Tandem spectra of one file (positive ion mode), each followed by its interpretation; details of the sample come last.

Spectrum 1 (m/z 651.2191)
Major: [337.106 [C20H17O5+]]
Moderate: [335.184 [C19H27O5+]; 338.109]
Minor: [307.154 [C17H23O5+]; 339.109]
Tentative composition C36H36NaO10+. Estimated probability 0.57. Observed at 195 s.

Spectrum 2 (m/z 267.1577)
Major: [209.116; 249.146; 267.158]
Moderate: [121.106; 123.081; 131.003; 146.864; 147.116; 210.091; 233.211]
Tentative composition C15H23O4+. This scan alone may not settle the call. Observed at 196 s.

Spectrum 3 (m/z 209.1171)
Major: [149.059 [C9H9O2+]]
Moderate: [105.033 [C7H5O+]; 177.058]
Minor: [99.044 [C5H7O2+]; 101.060 [C5H9O2+]; 107.084 [C8H11+]; 135.082; 135.117 [C10H15+]; 165.119; 191.088]
C12H17O3+; most likely C12H16O3 as [M+H]+. No structure assigned. Estimated probability 0.75. Observed at 196 s.

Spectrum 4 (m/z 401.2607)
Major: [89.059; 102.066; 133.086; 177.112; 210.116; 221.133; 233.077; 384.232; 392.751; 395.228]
Losses from the precursor: NH3 to 384.232. Fragments with one fitting formula: 133.086 C6H13O3+, 89.059 C4H9O2+. Often a marker: 133.086 (polyethylene glycol unit), 89.059 (polyethylene glycol unit); isomers are possible. Observed at 198 s.

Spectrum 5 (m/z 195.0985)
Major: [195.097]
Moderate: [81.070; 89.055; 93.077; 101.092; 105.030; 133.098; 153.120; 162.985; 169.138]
Tentative composition C9H16NaO3+. Another ion of the same compound would help confirm this. Observed at 202 s.

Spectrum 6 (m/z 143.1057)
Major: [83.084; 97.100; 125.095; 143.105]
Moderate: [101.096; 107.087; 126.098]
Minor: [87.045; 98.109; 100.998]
Losses from the precursor: H2O to 125.095, CH2O2 to 97.100, C2H4O2 to 83.084. Fragments with one fitting formula: 101.096 C6H13O+, 87.045 C4H7O2+. Observed at 203 s.

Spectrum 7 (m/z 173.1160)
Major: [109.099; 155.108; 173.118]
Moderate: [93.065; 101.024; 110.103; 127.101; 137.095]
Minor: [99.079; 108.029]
Losses from the precursor: 2 H2O to 137.095, CH2O2 + H2O to 109.099. Observed at 203 s.

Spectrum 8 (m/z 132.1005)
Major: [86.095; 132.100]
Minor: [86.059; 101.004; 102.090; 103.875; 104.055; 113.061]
Losses from the precursor: CH2O to 102.090, CH2O2 to 86.095, C2H6O to 86.059. Fragments with one fitting formula: 86.095 C5H12N+, 86.059 C4H8NO+. Often a marker: 86.095 (leucine or isoleucine immonium); isomers are possible. Observed at 203 s.

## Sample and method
Organism or sample type: Homo sapiens
Instrument: maXis
Preparation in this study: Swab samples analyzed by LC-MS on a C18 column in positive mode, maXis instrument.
Method: C18 column, positive mode, maXis
Material: skin swab, chest
Study: Surferbiome London
Repository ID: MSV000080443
